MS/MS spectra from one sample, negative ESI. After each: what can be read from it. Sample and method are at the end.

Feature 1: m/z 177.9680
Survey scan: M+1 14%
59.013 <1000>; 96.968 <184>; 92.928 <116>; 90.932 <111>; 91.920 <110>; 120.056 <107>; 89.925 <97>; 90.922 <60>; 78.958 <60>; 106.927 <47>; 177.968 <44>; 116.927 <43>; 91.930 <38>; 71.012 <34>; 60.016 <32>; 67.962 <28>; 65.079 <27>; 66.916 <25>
Reads as inorganic or metal-containing ion. Elutes at 3.1 min. Collision energy 24.

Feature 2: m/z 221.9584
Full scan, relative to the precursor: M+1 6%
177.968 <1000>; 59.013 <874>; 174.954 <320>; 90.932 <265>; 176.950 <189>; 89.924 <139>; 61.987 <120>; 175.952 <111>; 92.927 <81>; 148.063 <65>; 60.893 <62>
Reads as inorganic or metal-containing ion. Elutes at 3.1 min. Collision energy 24.

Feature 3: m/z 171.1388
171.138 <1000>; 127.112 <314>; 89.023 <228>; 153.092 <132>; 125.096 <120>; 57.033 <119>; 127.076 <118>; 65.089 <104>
C10H19O2-; most likely C10H20O2 as [M-H]-. No structure assigned. The spectrum may be mixed. Elutes at 3.1 min. Collision energy 24.

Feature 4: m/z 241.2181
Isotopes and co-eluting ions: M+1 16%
241.218 <1000> (C15H29O2- precursor); 59.012 <83> (C2H3O2-); 239.201 <49>
C15H29O2-; most likely C15H30O2 as [M-H]-. No structure assigned. A better scan would help confirm this. Elutes at 3.2 min. Collision energy 24.
Possible structures for C15H30O2 [M-H]- (probability): pentadec-1-ene-1,15-diol, OC=CCCCCCCCCCCCCCO 10%; 15-hydroxypentadecan-2-one, CC(=O)CCCCCCCCCCCCCO 7%; other 83%

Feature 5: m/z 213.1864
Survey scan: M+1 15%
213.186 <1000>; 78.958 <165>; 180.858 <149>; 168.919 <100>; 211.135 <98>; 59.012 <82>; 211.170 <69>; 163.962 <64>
Tentative composition C13H25O2-. A better scan would help confirm this. Elutes at 3.2 min. Collision energy 24.

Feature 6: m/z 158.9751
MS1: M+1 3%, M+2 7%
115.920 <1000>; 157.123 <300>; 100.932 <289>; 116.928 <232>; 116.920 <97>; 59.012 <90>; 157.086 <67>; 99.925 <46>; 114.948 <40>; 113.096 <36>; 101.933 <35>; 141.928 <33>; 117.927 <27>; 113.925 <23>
Reads as inorganic or metal-containing ion. Elutes at 3.2 min. Collision energy 24.

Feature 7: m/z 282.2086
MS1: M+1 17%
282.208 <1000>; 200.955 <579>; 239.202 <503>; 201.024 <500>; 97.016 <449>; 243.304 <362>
Composition C16H28NO3-; not identified further. A better scan would help confirm this. Elutes at 3.2 min. Collision energy 24.

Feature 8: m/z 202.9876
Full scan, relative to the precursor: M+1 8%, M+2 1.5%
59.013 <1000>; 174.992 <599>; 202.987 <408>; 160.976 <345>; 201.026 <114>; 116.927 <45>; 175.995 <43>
Losses from the precursor: CO to 174.992, C2H2O to 160.976. No confident formula. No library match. Elutes at 3.2 min. Collision energy 24.

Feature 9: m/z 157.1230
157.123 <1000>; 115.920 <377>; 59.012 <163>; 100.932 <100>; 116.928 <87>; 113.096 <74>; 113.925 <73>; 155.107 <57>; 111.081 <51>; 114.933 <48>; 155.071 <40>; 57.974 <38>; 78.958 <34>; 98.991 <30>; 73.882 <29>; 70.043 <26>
No confident formula. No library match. The spectrum may be mixed. Elutes at 3.2 min. Collision energy 24.

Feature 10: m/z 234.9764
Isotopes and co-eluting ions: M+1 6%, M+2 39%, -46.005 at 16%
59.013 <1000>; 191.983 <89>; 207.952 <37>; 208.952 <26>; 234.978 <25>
Ranked ion formulas (unconfirmed): C6H4ClN2O6- (score 0.45, explains 74%). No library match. Elutes at 3.2 min. Collision energy 24.

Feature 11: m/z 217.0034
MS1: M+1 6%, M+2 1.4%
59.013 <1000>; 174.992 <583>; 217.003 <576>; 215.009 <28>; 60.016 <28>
Losses from the precursor: C2H2O to 174.992. Ranked ion formulas (unconfirmed): C5H5N4O4S- (score 0.65, explains 85%). The first would be C5H6N4O4S as [M-H]-. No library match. Elutes at 3.3 min. Collision energy 24.

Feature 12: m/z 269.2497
269.248 <1000> (C17H33O2- precursor); 59.013 <703> (C2H3O2-); 267.235 <156>; 92.953 <92>
C17H33O2-; most likely C17H34O2 as [M-H]-. No structure assigned. Likely class: Fatty Acyls. The spectrum may be mixed. Elutes at 3.3 min. Collision energy 24.
Possible structures for C17H34O2 [M-H]- (probability): 17-hydroxyheptadecanal, O=CCCCCCCCCCCCCCCCCO 6%; heptadec-4-ene-1,2-diol, CCCCCCCCCCCCC=CCC(O)CO 6%; 17-hydroxyheptadecan-2-one, CC(=O)CCCCCCCCCCCCCCCO 6%; other 82%

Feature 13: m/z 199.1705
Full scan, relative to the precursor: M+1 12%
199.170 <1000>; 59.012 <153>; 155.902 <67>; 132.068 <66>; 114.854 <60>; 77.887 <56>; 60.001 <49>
Tentative composition C12H23O2-. Elutes at 3.3 min. Collision energy 24.

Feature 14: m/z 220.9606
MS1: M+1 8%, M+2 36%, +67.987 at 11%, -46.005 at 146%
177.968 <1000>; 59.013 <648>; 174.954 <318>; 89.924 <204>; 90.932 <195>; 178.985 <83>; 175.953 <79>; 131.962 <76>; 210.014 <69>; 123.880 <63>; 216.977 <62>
Reads as inorganic or metal-containing ion. Elutes at 3.3 min. Collision energy 24.

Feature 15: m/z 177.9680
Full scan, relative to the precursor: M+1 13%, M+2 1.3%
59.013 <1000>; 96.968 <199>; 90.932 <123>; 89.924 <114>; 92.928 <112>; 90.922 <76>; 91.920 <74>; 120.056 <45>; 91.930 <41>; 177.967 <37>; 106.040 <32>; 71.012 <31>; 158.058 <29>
Reads as inorganic or metal-containing ion. Elutes at 3.3 min. Collision energy 24.

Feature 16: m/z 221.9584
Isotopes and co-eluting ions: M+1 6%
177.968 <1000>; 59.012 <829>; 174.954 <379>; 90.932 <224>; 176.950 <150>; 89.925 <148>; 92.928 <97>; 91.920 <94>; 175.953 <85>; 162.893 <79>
Reads as inorganic or metal-containing ion. Elutes at 3.3 min. Collision energy 24.

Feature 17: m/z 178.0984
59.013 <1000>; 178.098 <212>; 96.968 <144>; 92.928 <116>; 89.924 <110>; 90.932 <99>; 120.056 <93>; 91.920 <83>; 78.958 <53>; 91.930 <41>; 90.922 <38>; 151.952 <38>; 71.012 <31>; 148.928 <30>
Ranked ion formulas (unconfirmed): C9H12N3O- (score 0.38, explains 36%). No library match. The spectrum may be mixed. Elutes at 3.3 min. Collision energy 24.

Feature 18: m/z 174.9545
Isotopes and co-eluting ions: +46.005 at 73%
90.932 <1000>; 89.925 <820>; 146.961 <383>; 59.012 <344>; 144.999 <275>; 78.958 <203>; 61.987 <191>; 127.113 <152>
Reads as inorganic or metal-containing ion. Elutes at 3.3 min. Collision energy 24.

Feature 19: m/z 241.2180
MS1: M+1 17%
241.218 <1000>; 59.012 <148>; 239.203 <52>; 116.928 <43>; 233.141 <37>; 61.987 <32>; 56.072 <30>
Tentative composition C15H29O2-. Elutes at 3.3 min. Collision energy 24.

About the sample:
Species: Homo sapiens
MS platform: Thermo Q Exactive Orbitrap
Preparation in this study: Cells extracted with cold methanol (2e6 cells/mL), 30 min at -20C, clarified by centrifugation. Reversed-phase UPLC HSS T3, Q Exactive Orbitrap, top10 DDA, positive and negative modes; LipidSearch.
Study design: Untargeted lipidomics of three human cell types (THP1, K562 and mobilized peripheral blood CD34+ cells) at baseline, focusing on phospholipids relevant to endosomal antiviral immunity. The design compares cell types, each with three replicates, in both ionisation polarities.
Genotype: IFITM3 overexpression
Strain: K562
Material: cultured cells
Sample metadata: group: K562 Oe-IFITM3
Data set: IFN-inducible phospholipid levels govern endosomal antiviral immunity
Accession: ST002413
